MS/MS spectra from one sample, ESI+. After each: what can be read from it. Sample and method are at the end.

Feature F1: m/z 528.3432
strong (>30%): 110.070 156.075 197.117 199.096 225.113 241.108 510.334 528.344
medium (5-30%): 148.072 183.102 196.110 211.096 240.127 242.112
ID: Ion formula C30H46N3O5+; adduct and structure open. A better scan would help confirm this. Observed at 4.7 min.
Peak assignments: 110.070 = C5H8N3+ | 196.110 = C11H16O3+• | 197.117 = C11H17O3+ | 199.096 = C10H15O4+ | 211.096 = C11H15O4+ | 225.113 = C12H17O4+ | 241.108 = C12H17O5+ | 510.334 = C30H44N3O4+ loss of H2O | 528.344 = C30H46N3O5+ precursor
Chance of each structure: CC(CCC(=O)NC(Cc1cnc[nH]1)C(=O)O)C1CCC2C3C(=O)CC4CC(O)CCC4(C)C3CCC12C as [M+H]+ 12% | CC(CCC(=O)NC(Cc1cnc[nH]1)C(=O)O)C1CCC2C3C(O)CC4CC(=O)CCC4(C)C3CCC12C as [M+H]+ (in silico) 3% | His-CA, CC(CCC(=O)NC(Cc1cnc[nH]1)C(=O)O)C1CCC2C3C(O)CC4CC(O)CCC4(C)C3CC(O)C12C as [M+H-H2O]+ 3% | none of these 82%

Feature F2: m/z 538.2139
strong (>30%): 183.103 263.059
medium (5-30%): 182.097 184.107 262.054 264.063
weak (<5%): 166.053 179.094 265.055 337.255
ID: Candidate ion formulas, none certain: C27H37KN3O4S+, score 0.57. The first would be C27H37N3O4S as [M+K]+. Under C27H37KN3O4S+: peaks explained: 262.054 C13H12NO3S+, 182.097 C13H12N+. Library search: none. Observed at 5.1 min.

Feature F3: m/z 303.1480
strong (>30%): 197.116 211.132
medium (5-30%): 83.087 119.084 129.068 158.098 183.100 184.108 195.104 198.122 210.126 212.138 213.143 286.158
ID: Candidate ion formulas, none certain: C12H23N4O3S+, score 0.22. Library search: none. Observed at 4.5 min.

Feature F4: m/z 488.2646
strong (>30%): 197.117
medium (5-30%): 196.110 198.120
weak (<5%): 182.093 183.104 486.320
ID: Tentative composition C27H38NO7+. A better scan would help confirm this. Observed at 4.7 min.
Peak assignments: 196.110 = C14H14N+ | 197.117 = C11H17O3+

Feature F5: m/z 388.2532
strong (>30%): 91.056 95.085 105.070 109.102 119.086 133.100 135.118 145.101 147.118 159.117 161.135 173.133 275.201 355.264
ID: By mass alone: 173.133 C13H17+, 159.117 C12H15+, 145.101 C11H13+, 133.100 C10H13+, 119.086 C9H11+, 105.070 C8H9+, 95.085 C7H11+. No confident formula. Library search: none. Observed at 5.0 min.

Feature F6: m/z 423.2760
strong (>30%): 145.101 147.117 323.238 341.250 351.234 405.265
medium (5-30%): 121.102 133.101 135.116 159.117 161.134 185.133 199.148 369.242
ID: Ion formula C24H39O6+; adduct and structure open. A better scan would help confirm this. Observed at 5.1 min.

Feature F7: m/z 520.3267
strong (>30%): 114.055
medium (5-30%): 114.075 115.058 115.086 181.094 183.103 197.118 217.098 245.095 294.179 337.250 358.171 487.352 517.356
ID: By mass alone: 115.086 C5H11N2O+, 114.055 C5H8NO2+. No confident formula. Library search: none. Observed at 3.9 min.

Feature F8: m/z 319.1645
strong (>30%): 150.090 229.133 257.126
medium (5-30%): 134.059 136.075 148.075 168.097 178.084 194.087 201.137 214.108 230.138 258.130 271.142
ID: Ion C17H23N2O4+, likely [M+H]+ of C17H22N2O4; structure open. A better scan would help confirm this. Observed at 3.9 min.
Peak assignments: 134.059 = C8H8NO+ loss of C9H15NO3 | 136.075 = C8H10NO+ loss of C9H13NO3 | 148.075 = C9H10NO+ loss of C8H13NO3 | 201.137 = C13H17N2+ loss of C4H6O4 | 214.108 = C10H16NO4+ loss of C7H7N | 229.133 = C14H17N2O+ loss of C3H6O3 | 257.126 = C15H17N2O2+ loss of C2H6O2 | 271.142 = C16H19N2O2+ loss of CH4O2

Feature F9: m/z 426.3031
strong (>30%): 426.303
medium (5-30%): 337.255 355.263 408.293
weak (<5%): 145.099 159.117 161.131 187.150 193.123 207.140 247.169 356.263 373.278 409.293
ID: Losses from the precursor: H2O to 408.293. Candidate ion formulas, none certain: C24H44NO3S+, score 0.70. The first would be C24H43NO3S as [M+H]+. Under C24H44NO3S+: fragment formulas: 408.293 C24H42NO2S+, 355.263 C21H39O2S+, 337.255 C21H37OS+, 247.169 C16H23O2+, 207.140 C10H23O2S+, 187.150 C11H23S+, 159.117 C12H15+. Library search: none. Observed at 4.8 min.

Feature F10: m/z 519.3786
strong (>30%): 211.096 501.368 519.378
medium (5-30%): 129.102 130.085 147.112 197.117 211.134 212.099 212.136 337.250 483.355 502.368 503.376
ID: Ion C30H51N2O5+, likely [M+H]+ of C30H50N2O5; structure open. Observed at 4.7 min.
Peak assignments: 129.102 = C6H13N2O+ | 130.085 = C6H12NO2+ | 147.112 = C6H15N2O2+ | 197.117 = C11H17O3+ | 211.096 = C11H15O4+ | 211.134 = C15H17N+• | 483.355 = C30H47N2O3+ loss of 2 H2O | 501.368 = C30H49N2O4+ loss of H2O | 519.378 = C30H51N2O5+ precursor
Chance of each structure: CC(CCC(=O)NC(CCCCN)C(=O)O)C1CCC2C3CCC4CC(=O)CCC4(C)C3CC(O)C12C as [M+H]+ (in silico) 15% | Lys-CA, CC(CCC(=O)NC(CCCCN)C(=O)O)C1CCC2C3C(O)CC4CC(O)CCC4(C)C3CC(O)C12C as [M+H-H2O]+ 3% | CC(CCC(=O)NC(CCCCN)C(=O)O)C1CCC2C3C(O)CC4CC(=O)CCC4(C)C3CCC12C as [M+H]+ (in silico) 3% | none of these 79%

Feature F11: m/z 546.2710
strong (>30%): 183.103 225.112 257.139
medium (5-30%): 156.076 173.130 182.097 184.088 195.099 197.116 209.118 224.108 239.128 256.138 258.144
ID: Tentative composition C26H44NO9S+. A better scan would help confirm this. Observed at 4.3 min.
Peak assignments: 182.097 = C13H12N+ | 183.103 = C13H13N+• | 197.116 = C11H17O3+ | 209.118 = C12H17O3+ | 225.112 = C12H17O4+ | 239.128 = C13H19O4+ | 256.138 = C9H22NO7+ | 257.139 = C13H21O5+
Chance of each structure for C26H43NO9S [M+H]+: CC(CCC(=O)NCC(=O)O)C1CCC2C3C(O)CC4CC(OS(=O)(=O)O)CCC4(C)C3CC(O)C12C 22% | CC(CCC(=O)NCC(=O)O)C1CCC2C3C(OS(=O)(=O)O)CC4CC(O)CCC4(C)C3CC(O)C12C 13% | Cholane glycine derivative, CC(CCC(=O)NCC(=O)O)C1CCC2C3C(O)CC4CC(O)CCC4(C)C3CC(OS(=O)(=O)O)C12C 4% | none of these 61%

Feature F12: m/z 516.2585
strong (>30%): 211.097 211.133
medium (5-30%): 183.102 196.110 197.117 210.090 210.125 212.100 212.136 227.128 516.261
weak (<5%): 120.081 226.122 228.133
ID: Tentative composition C28H38NO8+. A better scan would help confirm this. Observed at 4.4 min.
Peak assignments: 183.102 = C10H15O3+ | 196.110 = C14H14N+ | 197.117 = C11H17O3+ | 210.090 = C14H12NO+ | 211.097 = C11H15O4+ | 211.133 = C12H19O3+ | 226.122 = C15H16NO+ | 227.128 = C12H19O4+ | 516.261 = C28H38NO8+ precursor

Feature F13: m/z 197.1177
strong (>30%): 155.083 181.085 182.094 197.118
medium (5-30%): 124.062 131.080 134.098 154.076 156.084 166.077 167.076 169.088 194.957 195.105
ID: No confident formula. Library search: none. Observed at 4.1 min.

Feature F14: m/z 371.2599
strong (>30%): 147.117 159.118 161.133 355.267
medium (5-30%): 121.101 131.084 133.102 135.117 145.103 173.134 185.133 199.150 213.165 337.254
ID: Tentative composition C24H35O3+. A better scan would help confirm this. Observed at 5.0 min.

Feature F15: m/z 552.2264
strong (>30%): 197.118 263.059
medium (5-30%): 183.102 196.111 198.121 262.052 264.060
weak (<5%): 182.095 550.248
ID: Tentative composition C23H38NO14+. A better scan would help confirm this. Observed at 4.1 min.
Peak assignments: 183.102 = C10H15O3+ | 196.111 = C14H14N+ | 197.118 = C11H17O3+ | 263.059 = C6H15O11+

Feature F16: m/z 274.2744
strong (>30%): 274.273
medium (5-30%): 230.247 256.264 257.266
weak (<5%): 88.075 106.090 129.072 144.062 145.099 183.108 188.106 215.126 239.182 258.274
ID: Ion formula C16H36NO2+; adduct and structure open. Observed at 5.2 min.

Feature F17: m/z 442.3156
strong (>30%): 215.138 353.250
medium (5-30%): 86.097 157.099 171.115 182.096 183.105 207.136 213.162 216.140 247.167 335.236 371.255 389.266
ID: Tentative composition C24H44NO6+. Some main peaks are unassigned, so the spectrum may be mixed. Observed at 4.0 min.

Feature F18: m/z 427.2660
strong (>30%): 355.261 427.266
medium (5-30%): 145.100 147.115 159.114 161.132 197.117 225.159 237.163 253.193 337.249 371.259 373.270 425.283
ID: By mass alone: 161.132 C12H17+, 145.100 C11H13+. No confident formula. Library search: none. Observed at 4.6 min.

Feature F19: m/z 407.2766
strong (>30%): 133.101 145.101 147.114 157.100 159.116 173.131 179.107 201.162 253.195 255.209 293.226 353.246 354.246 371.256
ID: Ion C24H39O5+, likely [M+H]+ of C24H38O5; structure open. Observed at 4.3 min.
Peak assignments: 133.101 = C10H13+ | 145.101 = C11H13+ | 157.100 = C12H13+ | 159.116 = C12H15+ | 173.131 = C13H17+ | 179.107 = C11H15O2+ | 201.162 = C15H21+ | 255.209 = C19H27+ loss of C5H12O5 | 293.226 = C22H29+ loss of C2H10O5 | 353.246 = C24H33O2+ loss of 3 H2O | 371.256 = C24H35O3+ loss of 2 H2O

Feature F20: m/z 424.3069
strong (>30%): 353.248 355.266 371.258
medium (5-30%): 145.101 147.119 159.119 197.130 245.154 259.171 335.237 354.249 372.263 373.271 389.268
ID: [M+NH4]+ of C24H38O5; a weak lead is 3-alpha-7-beta-12-keto, CC(CCC(=O)O)C1CCC2C3C(O)CC4CC(O)CCC4(C)C3CC(=O)C12C or something close to it. Likely class: Steroids and steroid derivatives. Observed at 5.2 min.
Peak assignments: 145.101 = C11H13+ | 335.237 = C24H31O+ loss of H11NO4 | 353.248 = C24H33O2+ loss of H9NO3 | 371.258 = C24H35O3+ loss of 2 H2O + NH3 | 389.268 = C24H37O4+ loss of H2O + NH3
Chance of each structure for C24H38O5 [M+NH4]+: 3-alpha-7-beta-12-keto, CC(CCC(=O)O)C1CCC2C3C(O)CC4CC(O)CCC4(C)C3CC(=O)C12C 41% | 6alpha,7alpha-Dihydroxy-3-oxo-5beta-cholan-24-oic Acid, CC(CCC(=O)O)C1CCC2C3C(O)C(O)C4CC(=O)CCC4(C)C3CCC12C 11% | 6beta,12alpha-Dihydroxy-3-oxo-5beta-cholan-24-oic Acid, CC(CCC(=O)O)C1CCC2C3CC(O)C4CC(=O)CCC4(C)C3CC(O)C12C 5% | CC(CCC(=O)O)C1CCC2C3CCC4CC(O)CC(=O)C4(C)C3CC(O)C12C 4% | CC(CCC(=O)O)C1CCC2C3OC(=O)CC4CC(O)CCC4(C)C3CCC12C 3% | none of these 36%

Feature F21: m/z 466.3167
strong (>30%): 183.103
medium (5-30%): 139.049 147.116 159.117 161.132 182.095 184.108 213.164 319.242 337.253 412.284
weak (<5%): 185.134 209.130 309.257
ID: [M+H]+ of C26H43NO6; probably glycohyocholic acid, CC(CCC(=O)NCC(=O)O)C1CCC2C3C(O)C(O)C4CC(O)CCC4(C)C3CCC12C or a near isomer. Observed at 4.4 min.
Peak assignments: 147.116 = C11H15+ | 159.117 = C12H15+ | 161.132 = C12H17+ | 182.095 = C13H12N+ | 183.103 = C13H13N+• | 213.164 = C16H21+ | 309.257 = C23H33+ loss of C3H11NO6 | 319.242 = C24H31+ loss of C2H13NO6 | 337.253 = C24H33O+ loss of C2H11NO5 | 412.284 = C26H38NO3+ loss of 3 H2O
Chance of each structure for C26H43NO6 [M+H]+: glycohyocholic acid, CC(CCC(=O)NCC(=O)O)C1CCC2C3C(O)C(O)C4CC(O)CCC4(C)C3CCC12C 18% | CC(CCC(=O)NCC(=O)O)C1CCC2C3(O)CCC4CC(O)CCC4(C)C3CC(O)C12C 4% | none of these 78%

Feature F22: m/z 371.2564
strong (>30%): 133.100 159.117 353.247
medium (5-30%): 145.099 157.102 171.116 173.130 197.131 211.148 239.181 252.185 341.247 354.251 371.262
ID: Ion formula C24H35O3+; adduct and structure open. A better scan would help confirm this. Observed at 4.3 min.

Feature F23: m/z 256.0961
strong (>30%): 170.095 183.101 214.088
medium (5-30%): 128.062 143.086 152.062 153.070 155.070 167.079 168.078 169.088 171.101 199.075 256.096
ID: Tentatively 4-(4-acetamidophenyl)benzoic acid, CC(=O)Nc1ccc(-c2ccc(C(=O)O)cc2)cc1 (C15H13NO3, [M+H]+). Likely class: Benzene and substituted derivatives. Observed at 4.1 min.
Peak assignments: 143.086 = C11H11+ loss of C4H3NO3 | 152.062 = C12H8+• | 153.070 = C12H9+ loss of C3H5NO3 | 169.088 = C12H11N+• | 170.095 = C12H12N+ loss of C3H2O3 | 199.075 = C13H11O2+ loss of C2H3NO | 256.096 = C15H14NO3+ precursor
Chance of each structure for C15H13NO3 [M+H]+: 4-(4-acetamidophenyl)benzoic acid, CC(=O)Nc1ccc(-c2ccc(C(=O)O)cc2)cc1 57% | 4-(3-acetamidophenyl)benzoic acid, CC(=O)Nc1cccc(-c2ccc(C(=O)O)cc2)c1 3% | none of these 40%

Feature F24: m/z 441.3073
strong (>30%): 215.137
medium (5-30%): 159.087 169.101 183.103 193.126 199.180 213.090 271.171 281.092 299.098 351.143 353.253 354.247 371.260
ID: Tentative composition C22H41N4O5+. A better scan would help confirm this. Some main peaks are unassigned, so the spectrum may be mixed. Observed at 4.0 min.

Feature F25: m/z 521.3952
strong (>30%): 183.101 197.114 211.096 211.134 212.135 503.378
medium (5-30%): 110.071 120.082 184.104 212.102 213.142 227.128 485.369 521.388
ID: Tentative composition C30H53N2O5+. Observed at 4.4 min.
Peak assignments: 183.101 = C10H15O3+ | 211.096 = C11H15O4+ | 211.134 = C15H17N+• | 212.102 = C11H16O4+• | 227.128 = C12H19O4+ | 485.369 = C30H49N2O3+ loss of 2 H2O | 521.388 = C30H53N2O5+ precursor
Chance of each structure for C30H52N2O5 [M+H]+: CC(CCC(=O)NCCCCCC(=O)NO)C1CCC2C3C(O)CC4CC(O)CCC4(C)C3CCC12C 7% | CCCNC(=O)CCNC(=O)CCC(C)C1CCC2C3C(O)CC4CC(O)CCC4(C)C3CC(O)C12C 6% | CC(CCC(=O)NCCCCC(N)C(=O)O)C1CCC2C3CC(O)C4CC(O)CCC4(C)C3CCC12C (in silico) 3% | none of these 84%

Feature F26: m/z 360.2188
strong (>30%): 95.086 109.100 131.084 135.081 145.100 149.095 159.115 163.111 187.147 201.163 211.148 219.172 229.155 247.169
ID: Tentative composition C18H34NO4S+. Observed at 4.5 min.
Peak assignments: 95.086 = C7H11+ | 109.100 = C8H13+ | 145.100 = C11H13+ | 159.115 = C12H15+ | 163.111 = C11H15O+ loss of C7H19NO3S | 187.147 = C14H19+ loss of C4H15NO4S | 201.163 = C15H21+ loss of C3H13NO4S | 211.148 = C16H19+ loss of C2H15NO4S | 219.172 = C15H23O+ loss of C3H11NO3S | 247.169 = C16H23O2+ loss of C2H11NO2S

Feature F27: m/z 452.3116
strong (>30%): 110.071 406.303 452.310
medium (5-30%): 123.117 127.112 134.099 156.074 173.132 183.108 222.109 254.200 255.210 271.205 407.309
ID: Ion C24H42N3O5+, likely [M+H]+ of C24H41N3O5; structure open. A better scan would help confirm this. Observed at 4.5 min.
Peak assignments: 110.071 = C5H8N3+ | 123.117 = C9H15+ | 127.112 = C8H15O+ | 173.132 = C13H17+ | 222.109 = C7H16N3O5+ | 255.210 = C19H27+ loss of C5H15N3O5 | 271.205 = C19H27O+ loss of C5H15N3O4 | 406.303 = C23H40N3O3+ loss of CH2O2 | 452.310 = C24H42N3O5+ precursor
Chance of each structure for C24H41N3O5 [M+H]+: O=C(O)CCCCCCCCCCCCCCCCC(=O)NC(Cc1cnc[nH]1)C(=O)O (in silico) 17% | none of these 83%

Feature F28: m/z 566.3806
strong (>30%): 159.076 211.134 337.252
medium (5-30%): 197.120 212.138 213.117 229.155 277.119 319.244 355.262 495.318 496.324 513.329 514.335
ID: Ion C30H52N3O7+, likely [M+H]+ of C30H51N3O7; structure open. Likely class: Steroids and steroid derivatives. Observed at 4.2 min.
Peak assignments: 159.076 = C6H11N2O3+ | 197.120 = C14H15N+• | 211.134 = C15H17N+• | 229.155 = C11H21N2O3+ | 277.119 = C14H17N2O4+ | 355.262 = C24H35O2+ | 495.318 = C30H43N2O4+ loss of H9NO3 | 496.324 = C27H46NO7+ loss of C3H6N2 | 513.329 = C30H45N2O5+ loss of 2 H2O + NH3

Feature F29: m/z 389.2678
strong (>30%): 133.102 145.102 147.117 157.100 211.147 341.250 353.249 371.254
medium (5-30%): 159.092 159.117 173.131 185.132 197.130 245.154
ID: Ion formula C24H37O4+; adduct and structure open. Observed at 4.3 min.

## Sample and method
Organism: Mus musculus
Instrument: impact
Sample metadata: extract: methanol-water (1:1); method: C18 RP-UHPLC, Bruker Maxis Impact, positive ESI; health: healthy; material: caecum tissue
Dataset: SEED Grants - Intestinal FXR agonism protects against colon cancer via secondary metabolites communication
